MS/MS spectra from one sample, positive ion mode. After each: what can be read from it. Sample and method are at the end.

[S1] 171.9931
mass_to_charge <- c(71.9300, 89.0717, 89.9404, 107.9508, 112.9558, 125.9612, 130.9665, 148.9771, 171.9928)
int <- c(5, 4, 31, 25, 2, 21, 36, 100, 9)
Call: Reads as inorganic or metal-containing ion. tR 7.7 min.

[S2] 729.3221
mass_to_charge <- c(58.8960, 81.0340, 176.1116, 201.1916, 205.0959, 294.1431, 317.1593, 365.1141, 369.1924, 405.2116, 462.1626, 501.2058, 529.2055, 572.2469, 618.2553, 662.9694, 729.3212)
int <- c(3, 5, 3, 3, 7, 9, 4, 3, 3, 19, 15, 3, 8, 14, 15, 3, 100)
ion <- c(NA, "C5H5O+", NA, NA, NA, "C12H21N3NaO4+", NA, NA, NA, NA, "C20H24N5O8+", NA, NA, NA, NA, NA, "C36H46N6NaO9+ precursor")
Call: Best ion formula, uncertain: C36H46N6NaO9+. tR 7.7 min.
Structure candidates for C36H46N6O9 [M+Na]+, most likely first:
CC1CC2C(=O)OCC(NC(=O)C(Cc3ccccc3)NC(=O)Cc3ccco3)C(=O)N3CCCC3C(=O)N(C)C(C)C(=O)NC(C)C(=O)N2C1 (in silico) 0.12
CC1CC2C(=O)OCC(NC(=O)C(Cc3ccccc3)NC(=O)C=CC=CC=O)C(=O)N3CCCC3C(=O)N(C)C(C)C(=O)NC(C)C(=O)N2C1 (in silico) 0.04
none of these 0.84

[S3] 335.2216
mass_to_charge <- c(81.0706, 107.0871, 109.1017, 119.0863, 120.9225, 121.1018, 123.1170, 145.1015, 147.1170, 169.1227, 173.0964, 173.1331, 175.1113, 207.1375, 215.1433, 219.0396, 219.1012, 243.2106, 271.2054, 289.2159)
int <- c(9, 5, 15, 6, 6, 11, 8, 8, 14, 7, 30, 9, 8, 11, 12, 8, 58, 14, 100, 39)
ion <- c("C6H9+", NA, "C8H13+", "C9H11+", NA, "C9H13+", "C9H15+", "C11H13+", "C11H15+", "C10H17O2+", "C12H13O+", "C13H17+", "C12H15O+", "C13H19O2+", "C15H19O+", NA, "C13H15O3+", "C18H27+", "C19H27O+", "C19H29O2+")
Call: C20H31O4+; most likely C20H30O4 as [M+H]+. No structure assigned. tR 8.2 min.

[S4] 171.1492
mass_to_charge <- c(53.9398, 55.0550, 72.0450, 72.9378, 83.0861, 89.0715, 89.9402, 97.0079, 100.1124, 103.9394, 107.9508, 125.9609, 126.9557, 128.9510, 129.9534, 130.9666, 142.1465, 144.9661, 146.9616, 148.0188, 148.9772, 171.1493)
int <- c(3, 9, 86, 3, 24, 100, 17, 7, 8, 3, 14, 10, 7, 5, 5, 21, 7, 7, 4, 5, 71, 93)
ion <- c(NA, "C4H7+", "C3H6NO+", NA, "C6H11+", "C3H9N2O+", NA, NA, "C6H14N+", NA, NA, NA, NA, NA, NA, NA, NA, NA, NA, NA, NA, "C9H19N2O+ precursor")
Call: Tentatively 3-Cyclohexyl-1,1-dimethylurea, CN(C)C(=O)NC1CCCCC1 or a related isomer (C9H18N2O, [M+H]+). tR 8.3 min.
Structure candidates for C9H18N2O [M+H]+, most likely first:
3-Cyclohexyl-1,1-dimethylurea, CN(C)C(=O)NC1CCCCC1 0.48
none of these 0.52

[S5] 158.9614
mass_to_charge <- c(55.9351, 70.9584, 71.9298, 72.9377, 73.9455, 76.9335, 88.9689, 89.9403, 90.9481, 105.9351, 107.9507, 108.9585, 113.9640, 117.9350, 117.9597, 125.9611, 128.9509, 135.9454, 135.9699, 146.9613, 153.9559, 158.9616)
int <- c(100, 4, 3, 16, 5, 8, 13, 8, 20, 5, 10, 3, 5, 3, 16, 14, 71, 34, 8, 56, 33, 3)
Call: Reads as inorganic or metal-containing ion. tR 8.4 min.

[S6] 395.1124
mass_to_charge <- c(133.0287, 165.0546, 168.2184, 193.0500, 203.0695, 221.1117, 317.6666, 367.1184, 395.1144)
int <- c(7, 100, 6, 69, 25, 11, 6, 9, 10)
ion <- c("C8H5O2+", "C9H9O3+", NA, "C10H9O4+", NA, NA, NA, "C21H19O6+", "C22H19O7+ precursor")
Call: Best ion formula, uncertain: C22H19O7+. tR 8.4 min.

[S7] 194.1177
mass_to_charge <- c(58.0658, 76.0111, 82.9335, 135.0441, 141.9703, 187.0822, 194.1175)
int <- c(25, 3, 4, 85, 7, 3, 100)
ion <- c("C3H8N+", NA, NA, "C8H7O2+", NA, NA, "C11H16NO2+ precursor")
Call: Tentatively (4-carboxyphenyl)methyl-trimethylazanium, C[N+](C)(C)Cc1ccc(C(=O)O)cc1 (C11H16NO2, [M]+). tR 9.1 min.
Structure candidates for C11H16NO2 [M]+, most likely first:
(4-carboxyphenyl)methyl-trimethylazanium, C[N+](C)(C)Cc1ccc(C(=O)O)cc1 0.57
(3-carboxyphenyl)methyl-trimethylazanium, C[N+](C)(C)Cc1cccc(C(=O)O)c1 0.06
none of these 0.37

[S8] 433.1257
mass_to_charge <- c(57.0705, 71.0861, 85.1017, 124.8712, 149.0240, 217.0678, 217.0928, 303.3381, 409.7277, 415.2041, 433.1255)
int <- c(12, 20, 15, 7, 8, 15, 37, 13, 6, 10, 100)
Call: Ion formula C23H22NaO7+; adduct and structure open. This ion alone may not settle the call. tR 9.2 min.

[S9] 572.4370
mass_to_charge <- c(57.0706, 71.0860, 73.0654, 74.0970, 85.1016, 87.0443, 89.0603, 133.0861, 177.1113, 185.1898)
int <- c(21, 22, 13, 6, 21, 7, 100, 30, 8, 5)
ion <- c("C4H9+", "C5H11+", "C4H9O+", NA, "C6H13+", "C4H7O2+", "C4H9O2+", "C6H13O3+", NA, "C12H25O+")
Call: Tentatively CCCCCCCCCCOCCOCCOCCOCCOCCOCCOCCOCCOCCO or a related isomer (C28H58O10, [M+NH4]+). Likely class: Organooxygen compounds. tR 9.9 min.
Structure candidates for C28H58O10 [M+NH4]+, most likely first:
CCCCCCCCCCOCCOCCOCCOCCOCCOCCOCCOCCOCCO 0.53
CC(C)CCCCCCCOCCOCCOCCOCCOCCOCCOCCOCCOCCO 0.04
none of these 0.43

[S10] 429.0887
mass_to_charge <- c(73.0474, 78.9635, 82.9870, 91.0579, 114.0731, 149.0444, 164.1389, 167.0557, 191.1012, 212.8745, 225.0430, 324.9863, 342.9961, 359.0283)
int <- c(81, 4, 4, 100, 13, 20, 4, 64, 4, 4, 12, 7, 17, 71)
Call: Reads as siloxane background ion. tR 9.9 min.

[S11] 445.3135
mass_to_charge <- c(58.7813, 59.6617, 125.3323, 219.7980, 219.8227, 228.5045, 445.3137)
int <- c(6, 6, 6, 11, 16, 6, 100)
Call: Best ion formula, uncertain: C22H46NaO7+. This ion alone may not settle the call. tR 10.0 min.

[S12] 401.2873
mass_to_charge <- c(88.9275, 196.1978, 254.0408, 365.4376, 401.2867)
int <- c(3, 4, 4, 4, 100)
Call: Ion formula C20H42NaO6+; adduct and structure open. This ion alone may not settle the call. tR 10.0 min.

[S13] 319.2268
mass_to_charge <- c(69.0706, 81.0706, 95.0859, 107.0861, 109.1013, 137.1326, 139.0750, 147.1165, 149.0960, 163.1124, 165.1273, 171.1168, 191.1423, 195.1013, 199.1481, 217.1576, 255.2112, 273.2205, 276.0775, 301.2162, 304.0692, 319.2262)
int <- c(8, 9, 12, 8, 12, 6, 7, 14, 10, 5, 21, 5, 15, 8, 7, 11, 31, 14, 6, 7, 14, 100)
ion <- c("C5H9+", "C6H9+", "C7H11+", "C8H11+", "C8H13+", "C10H17+", "C8H11O2+", "C11H15+", "C10H13O+", "C11H15O+", "C11H17O+", "C13H15+", "C13H19O+", "C11H15O3+", "C15H19+", NA, "C19H27+", NA, NA, "C20H29O2+", NA, "C20H31O3+ precursor")
Call: C20H31O3+; most likely C20H30O3 as [M+H]+. No structure assigned. Likely class: Prenol lipids. tR 10.1 min.
Structure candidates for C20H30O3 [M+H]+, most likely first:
Isosteviol, CC12CCC3C(CCC4C(C)(C(=O)O)CCCC34C)(CC1=O)C2 0.35
Steviol, C=C1CC23CCC4C(C)(C(=O)O)CCCC4(C)C2CCC1(O)C3 0.18
C=CC1(C)CCC2C(=C(O)CC3C(C)(C(=O)O)CCCC23C)C1 0.09
7alpha-Hydroxykaur-16-en-19-oic acid, C=C1CC23CC1CCC2C1(C)CCCC(C)(C(=O)O)C1CC3O 0.04
CC(C)C1=CC2=C(O)CC3C(C)(C(=O)O)CCCC3(C)C2CC1 0.04
none of these 0.30

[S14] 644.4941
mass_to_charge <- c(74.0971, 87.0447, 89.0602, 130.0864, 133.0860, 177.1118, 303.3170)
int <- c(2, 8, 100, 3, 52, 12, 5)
ion <- c(NA, "C4H7O2+", "C4H9O2+", NA, "C6H13O3+", "C8H17O4+", NA)
Call: C32H70NO11+; most likely C32H66O11 as [M+NH4]+. No structure assigned. Likely class: Organooxygen compounds. tR 10.4 min.
Structure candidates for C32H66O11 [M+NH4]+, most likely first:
CCCCCCCCCCCCOCCOCCOCCOCCOCCOCCOCCOCCOCCOCCO 0.37
CC(C)CC(C)CC(CC(C)C)OCCOCCOCCOCCOCCOCCOCCOCCOCCOCCO 0.06
CCCCCCCCCCC(C)OCCOCCOCCOCCOCCOCCOCCOCCOCCOCCO (in silico) 0.04
none of these 0.53

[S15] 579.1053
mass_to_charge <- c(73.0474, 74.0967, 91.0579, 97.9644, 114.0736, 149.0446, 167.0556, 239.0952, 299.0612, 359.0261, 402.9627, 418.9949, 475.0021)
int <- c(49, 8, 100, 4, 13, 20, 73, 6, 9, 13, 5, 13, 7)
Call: Reads as siloxane background ion. tR 10.4 min.

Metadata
Instrument: Q Exactive HF
Preparation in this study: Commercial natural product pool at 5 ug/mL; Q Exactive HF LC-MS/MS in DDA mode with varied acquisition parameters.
Study design: A commercial natural products pool at 5 ug/mL was analysed by LC-MS/MS with data-dependent acquisition. Individual DDA parameters (AGC target, collision energy, Top N, exclusion, isolation window, resolution, microscans) were varied to find the best settings.
Material: commercial natural products pool
Dose: 5 ug/mL
Method: DDA, AGC target 1E5
Data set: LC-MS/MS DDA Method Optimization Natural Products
Keywords: Natural compounds, Parameters, DDA
Repository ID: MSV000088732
